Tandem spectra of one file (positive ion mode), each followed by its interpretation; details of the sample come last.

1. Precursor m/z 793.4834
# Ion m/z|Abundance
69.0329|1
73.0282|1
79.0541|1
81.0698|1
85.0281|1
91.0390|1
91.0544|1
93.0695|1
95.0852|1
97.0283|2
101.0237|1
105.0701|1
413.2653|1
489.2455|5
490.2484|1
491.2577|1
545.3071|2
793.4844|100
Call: Low-mass fragments fit 105.0701 C8H9+, 101.0237 C4H5O3+, 95.0852 C7H11+, 93.0695 C7H9+, 91.0544 C7H7+, 91.0390 C3H7O3+, 85.0281 C4H5O2+, 81.0698 C6H9+, 79.0541 C6H7+, 73.0282 C3H5O2+. Often a marker: 91.0544 (benzyl or tropylium); isomers are possible. No formula scored well. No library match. RT = 20.9 min

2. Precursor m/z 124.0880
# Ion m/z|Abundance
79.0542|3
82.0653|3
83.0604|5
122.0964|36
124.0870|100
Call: Ion formula probably C6H10N3+. RT = 21.0 min

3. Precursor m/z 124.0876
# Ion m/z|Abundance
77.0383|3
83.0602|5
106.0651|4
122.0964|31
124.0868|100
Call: Ion formula probably C6H10N3+. RT = 20.8 min

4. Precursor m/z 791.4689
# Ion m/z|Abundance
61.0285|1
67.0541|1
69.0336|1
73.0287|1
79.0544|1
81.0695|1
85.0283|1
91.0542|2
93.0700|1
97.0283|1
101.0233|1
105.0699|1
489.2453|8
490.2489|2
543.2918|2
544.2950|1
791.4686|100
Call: Low-mass fragments fit 105.0699 C8H9+, 101.0233 C4H5O3+, 93.0700 C7H9+, 91.0542 C7H7+, 85.0283 C4H5O2+, 81.0695 C6H9+, 79.0544 C6H7+, 73.0287 C3H5O2+, 67.0541 C5H7+, 61.0285 C2H5O2+. Often a marker: 91.0542 (benzyl or tropylium); isomers are possible. No formula scored well. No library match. RT = 20.4 min

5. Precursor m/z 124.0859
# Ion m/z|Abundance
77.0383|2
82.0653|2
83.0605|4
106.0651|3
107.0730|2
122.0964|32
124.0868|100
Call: Low-mass fragments fit 83.0605 C4H7N2+, 82.0653 C5H8N+, 77.0383 C6H5+. No formula scored well. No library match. RT = 21.0 min

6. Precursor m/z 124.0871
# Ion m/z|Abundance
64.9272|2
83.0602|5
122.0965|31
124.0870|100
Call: Ion formula probably C6H10N3+. This scan alone may not settle the call. RT = 20.8 min

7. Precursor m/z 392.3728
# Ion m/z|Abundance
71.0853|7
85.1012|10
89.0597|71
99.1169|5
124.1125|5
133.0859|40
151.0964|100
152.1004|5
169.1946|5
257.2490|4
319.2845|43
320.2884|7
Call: [M+NH4]+ of C22H46O4; a weak lead is 1-[2-[2-(2-hexoxyethoxy)ethoxy]ethoxy]decane, CCCCCCCCCCOCCOCCOCCOCCCCCC or something close to it. Class: Organooxygen compounds. RT = 20.3 min.
Annotated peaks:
  319.2845 = C18H39O4+
  169.1946 = C12H25+
  151.0964 = C6H15O4+
  99.1169 = C7H15+
  85.1012 = C6H13+
  71.0853 = C5H11+

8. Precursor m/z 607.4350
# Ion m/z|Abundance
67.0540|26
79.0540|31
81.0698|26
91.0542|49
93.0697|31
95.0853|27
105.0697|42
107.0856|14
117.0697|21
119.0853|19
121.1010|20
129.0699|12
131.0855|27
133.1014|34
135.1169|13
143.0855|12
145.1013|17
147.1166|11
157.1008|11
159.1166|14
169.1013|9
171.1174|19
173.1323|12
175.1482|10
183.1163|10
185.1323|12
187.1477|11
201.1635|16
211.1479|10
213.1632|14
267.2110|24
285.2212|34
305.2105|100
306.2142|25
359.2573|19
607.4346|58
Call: Ion formula probably C39H59O5+. RT = 20.4 min.
Annotated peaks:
  607.4346 = C39H59O5+ precursor
  359.2573 = C23H35O3+
  305.2105 = C19H29O3+
  285.2212 = C20H29O+
  267.2110 = C20H27+
  213.1632 = C16H21+
  211.1479 = C16H19+
  201.1635 = C15H21+
  187.1477 = C14H19+
  185.1323 = C14H17+
  183.1163 = C14H15+
  175.1482 = C13H19+
  173.1323 = C13H17+
  171.1174 = C13H15+
  169.1013 = C13H13+
  159.1166 = C12H15+
  157.1008 = C12H13+
  147.1166 = C11H15+
  145.1013 = C11H13+
  143.0855 = C11H11+
  135.1169 = C10H15+
  133.1014 = C10H13+
  131.0855 = C10H11+
  129.0699 = C10H9+
  121.1010 = C9H13+
  119.0853 = C9H11+
  117.0697 = C9H9+
  107.0856 = C8H11+
  105.0697 = C8H9+
  95.0853 = C7H11+
  93.0697 = C7H9+
  91.0542 = C7H7+
  81.0698 = C6H9+
  79.0540 = C6H7+
  67.0540 = C5H7+

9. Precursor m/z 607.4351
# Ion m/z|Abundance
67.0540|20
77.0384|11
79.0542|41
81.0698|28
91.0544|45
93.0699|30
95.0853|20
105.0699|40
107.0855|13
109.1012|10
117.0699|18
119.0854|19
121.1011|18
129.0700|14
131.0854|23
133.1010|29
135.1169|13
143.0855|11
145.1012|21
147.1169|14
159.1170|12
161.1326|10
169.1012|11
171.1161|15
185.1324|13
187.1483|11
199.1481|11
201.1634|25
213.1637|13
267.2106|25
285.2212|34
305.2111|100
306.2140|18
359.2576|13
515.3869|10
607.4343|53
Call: Ion formula probably C39H59O5+. RT = 20.5 min.
Annotated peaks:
  607.4343 = C39H59O5+ precursor
  515.3869 = C36H51O2+
  359.2576 = C23H35O3+
  305.2111 = C19H29O3+
  285.2212 = C20H29O+
  267.2106 = C20H27+
  213.1637 = C16H21+
  201.1634 = C15H21+
  199.1481 = C15H19+
  187.1483 = C14H19+
  185.1324 = C14H17+
  171.1161 = C13H15+
  169.1012 = C13H13+
  161.1326 = C12H17+
  159.1170 = C12H15+
  147.1169 = C11H15+
  145.1012 = C11H13+
  143.0855 = C11H11+
  135.1169 = C10H15+
  133.1010 = C10H13+
  131.0854 = C10H11+
  129.0700 = C10H9+
  121.1011 = C9H13+
  119.0854 = C9H11+
  117.0699 = C9H9+
  109.1012 = C8H13+
  107.0855 = C8H11+
  105.0699 = C8H9+
  95.0853 = C7H11+
  93.0699 = C7H9+
  91.0544 = C7H7+
  81.0698 = C6H9+
  79.0542 = C6H7+
  77.0384 = C6H5+
  67.0540 = C5H7+

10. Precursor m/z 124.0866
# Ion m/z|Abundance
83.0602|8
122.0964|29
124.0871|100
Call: Ion formula probably C6H10N3+. RT = 20.3 min

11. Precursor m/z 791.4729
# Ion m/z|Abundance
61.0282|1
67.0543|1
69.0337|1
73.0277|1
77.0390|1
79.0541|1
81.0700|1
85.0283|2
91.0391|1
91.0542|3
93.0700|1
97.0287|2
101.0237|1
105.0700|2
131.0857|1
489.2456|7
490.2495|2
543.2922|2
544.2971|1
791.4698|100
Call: Low-mass fragments fit 131.0857 C10H11+, 105.0700 C8H9+, 101.0237 C4H5O3+, 93.0700 C7H9+, 91.0542 C7H7+, 91.0391 C3H7O3+, 85.0283 C4H5O2+, 81.0700 C6H9+, 79.0541 C6H7+, 77.0390 C6H5+, 73.0277 C3H5O2+, 67.0543 C5H7+, 61.0282 C2H5O2+. Often a marker: 91.0542 (benzyl or tropylium); isomers are possible. No formula scored well. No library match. RT = 20.5 min

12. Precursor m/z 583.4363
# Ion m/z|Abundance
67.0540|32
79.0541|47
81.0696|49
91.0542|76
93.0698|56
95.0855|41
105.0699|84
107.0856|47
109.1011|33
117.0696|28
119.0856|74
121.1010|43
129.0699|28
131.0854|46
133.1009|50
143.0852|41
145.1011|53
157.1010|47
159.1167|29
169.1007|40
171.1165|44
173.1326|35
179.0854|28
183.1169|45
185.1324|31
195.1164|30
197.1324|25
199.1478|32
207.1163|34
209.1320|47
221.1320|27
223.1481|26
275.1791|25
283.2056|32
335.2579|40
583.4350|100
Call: Ion formula probably C37H59O5+. RT = 20.7 min.
Annotated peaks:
  583.4350 = C37H59O5+ precursor
  335.2579 = C21H35O3+
  283.2056 = C20H27O+
  275.1791 = C21H23+
  223.1481 = C17H19+
  221.1320 = C17H17+
  209.1320 = C16H17+
  207.1163 = C16H15+
  199.1478 = C15H19+
  197.1324 = C15H17+
  195.1164 = C15H15+
  185.1324 = C14H17+
  183.1169 = C14H15+
  179.0854 = C14H11+
  173.1326 = C13H17+
  171.1165 = C13H15+
  169.1007 = C13H13+
  159.1167 = C12H15+
  157.1010 = C12H13+
  145.1011 = C11H13+
  143.0852 = C11H11+
  133.1009 = C10H13+
  131.0854 = C10H11+
  129.0699 = C10H9+
  121.1010 = C9H13+
  119.0856 = C9H11+
  117.0696 = C9H9+
  109.1011 = C8H13+
  107.0856 = C8H11+
  105.0699 = C8H9+
  95.0855 = C7H11+
  93.0698 = C7H9+
  91.0542 = C7H7+
  81.0696 = C6H9+
  79.0541 = C6H7+
  67.0540 = C5H7+

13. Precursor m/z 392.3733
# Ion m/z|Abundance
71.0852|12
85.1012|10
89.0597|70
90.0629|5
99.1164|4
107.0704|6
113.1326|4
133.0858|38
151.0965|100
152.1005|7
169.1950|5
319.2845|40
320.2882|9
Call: [M+NH4]+ of C22H46O4; a weak lead is 1-[2-[2-(2-hexoxyethoxy)ethoxy]ethoxy]decane, CCCCCCCCCCOCCOCCOCCOCCCCCC or something close to it. Class: Organooxygen compounds. RT = 20.4 min.
Annotated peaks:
  319.2845 = C18H39O4+
  169.1950 = C12H25+
  151.0965 = C6H15O4+
  113.1326 = C8H17+
  107.0704 = C4H11O3+
  99.1164 = C7H15+
  85.1012 = C6H13+
  71.0852 = C5H11+

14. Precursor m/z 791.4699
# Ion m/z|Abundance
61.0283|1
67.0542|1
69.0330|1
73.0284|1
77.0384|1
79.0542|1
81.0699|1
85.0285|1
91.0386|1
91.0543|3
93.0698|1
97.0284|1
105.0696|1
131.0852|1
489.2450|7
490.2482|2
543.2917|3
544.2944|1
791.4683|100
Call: Low-mass fragments fit 131.0852 C10H11+, 105.0696 C8H9+, 93.0698 C7H9+, 91.0543 C7H7+, 91.0386 C3H7O3+, 85.0285 C4H5O2+, 81.0699 C6H9+, 79.0542 C6H7+, 77.0384 C6H5+, 73.0284 C3H5O2+, 67.0542 C5H7+, 61.0283 C2H5O2+. Often a marker: 91.0543 (benzyl or tropylium); isomers are possible. No formula scored well. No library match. RT = 20.5 min

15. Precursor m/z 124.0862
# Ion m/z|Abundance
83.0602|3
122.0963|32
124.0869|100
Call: Likely formula C6H9N3 ([M+H]+, ion C6H10N3+). RT = 20.8 min

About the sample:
Organism or sample type: Pseudo-nitzschia multistriata
Mass spectrometer: Bruker Daltonics maXis series
Medium: artificial sea water
Material: cell pellet endo-metabolites
Project: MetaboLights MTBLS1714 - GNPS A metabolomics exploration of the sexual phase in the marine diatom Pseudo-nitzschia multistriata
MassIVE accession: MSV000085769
